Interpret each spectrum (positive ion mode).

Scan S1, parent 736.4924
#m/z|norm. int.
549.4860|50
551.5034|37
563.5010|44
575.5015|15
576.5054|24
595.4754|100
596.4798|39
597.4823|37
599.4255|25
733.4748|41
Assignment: Best ion formula, uncertain: C41H71NO8P+. RT = 9.2 min

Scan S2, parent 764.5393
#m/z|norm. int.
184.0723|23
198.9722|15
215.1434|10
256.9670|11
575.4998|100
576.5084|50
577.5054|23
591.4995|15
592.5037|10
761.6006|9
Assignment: Best ion formula, uncertain: C40H79NO10P+. RT = 8.6 min

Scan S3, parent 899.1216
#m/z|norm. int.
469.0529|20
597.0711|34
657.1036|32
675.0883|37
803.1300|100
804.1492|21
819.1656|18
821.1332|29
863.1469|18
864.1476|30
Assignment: Mass differences fit HCl to 863.1469, SO3 to 819.1656. Formula: undetermined. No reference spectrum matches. RT = 5.8 min

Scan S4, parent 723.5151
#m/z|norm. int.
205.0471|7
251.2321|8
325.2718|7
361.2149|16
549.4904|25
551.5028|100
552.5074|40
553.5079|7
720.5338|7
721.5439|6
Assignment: Best ion formula, uncertain: C38H76O10P+. RT = 9.4 min.
Fragment ions: m/z 205.0471 C4H14O7P+; m/z 325.2718 C20H37O3+; m/z 551.5028 C35H67O4+

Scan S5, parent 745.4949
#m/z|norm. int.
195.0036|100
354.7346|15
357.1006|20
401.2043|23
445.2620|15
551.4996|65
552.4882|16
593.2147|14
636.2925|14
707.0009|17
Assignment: Best ion formula, uncertain: C38H75NaO10P+. This ion alone may not settle the call. RT = 6.5 min

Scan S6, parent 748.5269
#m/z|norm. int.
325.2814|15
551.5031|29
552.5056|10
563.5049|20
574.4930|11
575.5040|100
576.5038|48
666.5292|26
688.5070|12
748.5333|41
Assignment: Best ion formula, uncertain: C43H75NO7P+. This ion alone may not settle the call. (p = 0.60). RT = 10.6 min.
Fragment ions: m/z 551.5031 C35H67O4+; m/z 574.4930 C33H69NO4P+; m/z 575.5040 C37H67O4+; m/z 688.5070 C41H71NO5P+; m/z 748.5333 C43H75NO7P+ precursor

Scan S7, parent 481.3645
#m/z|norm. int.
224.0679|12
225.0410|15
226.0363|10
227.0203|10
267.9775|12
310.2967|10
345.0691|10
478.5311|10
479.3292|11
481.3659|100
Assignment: Best ion formula, uncertain: C30H50NaO3+. This ion alone may not settle the call. RT = 7.9 min

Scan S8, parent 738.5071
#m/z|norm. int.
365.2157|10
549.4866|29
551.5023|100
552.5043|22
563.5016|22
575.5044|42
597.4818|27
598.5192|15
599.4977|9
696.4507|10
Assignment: Ion C41H73NO8P+, likely [M+H]+ of C41H72NO8P; structure open. Likely class: Glycerophospholipids. (p = 0.74). RT = 8.9 min.
Fragment ions: m/z 549.4866 C35H65O4+; m/z 551.5023 C35H67O4+; m/z 563.5016 C36H67O4+; m/z 575.5044 C37H67O4+; m/z 598.5192 C39H68NO3+

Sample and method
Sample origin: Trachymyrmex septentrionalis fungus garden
MS platform: maXis
Sample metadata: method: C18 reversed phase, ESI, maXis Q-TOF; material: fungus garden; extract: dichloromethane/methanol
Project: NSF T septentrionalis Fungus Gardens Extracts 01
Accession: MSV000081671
